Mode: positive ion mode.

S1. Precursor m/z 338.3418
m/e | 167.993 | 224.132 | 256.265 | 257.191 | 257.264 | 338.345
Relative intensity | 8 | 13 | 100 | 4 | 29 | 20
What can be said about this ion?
Composition C22H44NO+; not identified further. This scan alone may not settle the call. Elutes at 643 s.

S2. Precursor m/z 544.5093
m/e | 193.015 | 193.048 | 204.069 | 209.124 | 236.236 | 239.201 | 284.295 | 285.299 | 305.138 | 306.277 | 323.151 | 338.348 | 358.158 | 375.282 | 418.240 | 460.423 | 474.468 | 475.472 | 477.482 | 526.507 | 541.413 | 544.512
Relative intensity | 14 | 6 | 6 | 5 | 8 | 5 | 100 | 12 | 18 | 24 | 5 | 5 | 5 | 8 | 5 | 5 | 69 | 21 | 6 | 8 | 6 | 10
ion | - | - | - | - | C16H30N+ | C15H27O2+ | C18H38NO+ | - | - | - | - | - | - | - | - | - | C32H60NO+ (loss of C4H6O) | - | - | - | - | precursor
Annotation?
Tentative composition C36H66NO2+. Elutes at 650 s.

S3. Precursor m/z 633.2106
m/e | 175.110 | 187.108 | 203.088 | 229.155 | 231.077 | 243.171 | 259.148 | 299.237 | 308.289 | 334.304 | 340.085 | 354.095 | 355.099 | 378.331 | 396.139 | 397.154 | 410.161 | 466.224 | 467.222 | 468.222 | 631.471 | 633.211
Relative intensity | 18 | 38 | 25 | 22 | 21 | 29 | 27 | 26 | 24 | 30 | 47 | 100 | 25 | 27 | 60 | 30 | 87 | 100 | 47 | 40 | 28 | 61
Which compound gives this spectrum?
Ranked ion formulas (unconfirmed): C24H38N2NaO16+ (score 0.26, explains 83%). Elutes at 656 s.

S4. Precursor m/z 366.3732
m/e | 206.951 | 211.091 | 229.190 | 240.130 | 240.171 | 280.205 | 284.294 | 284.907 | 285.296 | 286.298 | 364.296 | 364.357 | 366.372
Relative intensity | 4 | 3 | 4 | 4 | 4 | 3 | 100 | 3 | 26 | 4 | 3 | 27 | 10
ion | - | - | - | - | - | - | C18H38NO+ (loss of C6H10) | - | - | - | - | - | precursor
Annotation?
[M+H]+ of C24H47NO; a weak lead is N-cyclohexyloctadecanamide, CCCCCCCCCCCCCCCCCC(=O)NC1CCCCC1 or something close to it. Elutes at 657 s.
Chance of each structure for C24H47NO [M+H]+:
N-cyclohexyloctadecanamide, CCCCCCCCCCCCCCCCCC(=O)NC1CCCCC1 (63%)
none of these (37%)

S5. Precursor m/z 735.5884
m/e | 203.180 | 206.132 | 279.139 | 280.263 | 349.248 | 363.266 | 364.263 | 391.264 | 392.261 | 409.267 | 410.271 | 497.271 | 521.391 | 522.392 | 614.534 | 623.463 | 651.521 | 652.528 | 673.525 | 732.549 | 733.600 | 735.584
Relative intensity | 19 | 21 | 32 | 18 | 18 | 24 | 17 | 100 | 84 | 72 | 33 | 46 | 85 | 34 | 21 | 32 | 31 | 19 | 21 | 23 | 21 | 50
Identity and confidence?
Tentative composition C43H79N2O7+. Elutes at 662 s.

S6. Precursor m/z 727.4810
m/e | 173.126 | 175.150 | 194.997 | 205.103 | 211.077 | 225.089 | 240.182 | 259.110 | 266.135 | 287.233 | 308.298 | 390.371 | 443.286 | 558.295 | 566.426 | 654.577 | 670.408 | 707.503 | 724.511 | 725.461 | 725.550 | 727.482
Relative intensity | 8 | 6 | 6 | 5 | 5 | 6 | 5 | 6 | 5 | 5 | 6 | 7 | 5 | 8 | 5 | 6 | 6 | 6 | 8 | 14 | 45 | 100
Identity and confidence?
Tentative composition C45H69NaO4P+. This ion alone may not settle the call. Elutes at 663 s.

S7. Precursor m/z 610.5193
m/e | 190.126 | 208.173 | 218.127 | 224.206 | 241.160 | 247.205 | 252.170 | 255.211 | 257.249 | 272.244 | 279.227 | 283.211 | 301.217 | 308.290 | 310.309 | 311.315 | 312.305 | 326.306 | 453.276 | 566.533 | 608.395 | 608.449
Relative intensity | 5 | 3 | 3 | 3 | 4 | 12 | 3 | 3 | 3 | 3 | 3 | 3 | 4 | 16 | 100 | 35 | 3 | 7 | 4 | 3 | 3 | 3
ion | - | - | - | - | - | C17H27O+ | - | - | - | - | - | - | C20H29O2+ | - | C20H40NO+ | - | - | C20H40NO2+ | - | - | - | -
What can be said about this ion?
Tentative composition C40H68NO3+. Elutes at 664 s.

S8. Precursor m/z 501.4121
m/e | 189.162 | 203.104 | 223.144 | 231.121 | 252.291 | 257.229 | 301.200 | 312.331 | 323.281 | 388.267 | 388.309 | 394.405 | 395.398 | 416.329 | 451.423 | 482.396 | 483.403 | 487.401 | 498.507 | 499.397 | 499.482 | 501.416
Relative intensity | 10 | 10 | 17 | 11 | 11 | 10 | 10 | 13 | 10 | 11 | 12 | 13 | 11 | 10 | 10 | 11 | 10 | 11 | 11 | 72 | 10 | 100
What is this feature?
Ranked ion formulas (unconfirmed): C29H57O6+ (score 0.46, explains 34%). Neutral losses: H2O to 483.403. Elutes at 665 s.

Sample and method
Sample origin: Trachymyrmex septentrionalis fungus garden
Mass spectrometer: maXis
Study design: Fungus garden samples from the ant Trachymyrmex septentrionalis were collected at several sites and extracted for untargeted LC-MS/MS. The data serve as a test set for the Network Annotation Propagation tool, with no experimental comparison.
Extract: dichloromethane/methanol
Method: C18 reversed phase, ESI, maXis Q-TOF
Material: fungus garden
Title: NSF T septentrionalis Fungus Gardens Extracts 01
